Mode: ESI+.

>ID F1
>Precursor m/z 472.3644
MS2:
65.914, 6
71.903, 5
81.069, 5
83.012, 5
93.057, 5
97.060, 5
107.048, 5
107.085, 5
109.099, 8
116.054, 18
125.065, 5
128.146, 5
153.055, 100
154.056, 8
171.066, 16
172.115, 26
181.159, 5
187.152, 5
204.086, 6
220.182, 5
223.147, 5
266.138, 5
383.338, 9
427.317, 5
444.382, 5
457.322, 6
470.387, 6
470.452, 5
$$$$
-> Fragments: 204.086 C8H14NO5+, 153.055 C8H9O3+. Best ion formula, uncertain: C26H50NO6+. Eluted at 9.9 min.

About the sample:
Species: Pseudomonas aeruginosa
Instrument: maXis
Run details: strain: PACF08; treatment: bicarbonate
Title: Bicarbonate and Pseudomonas 3D
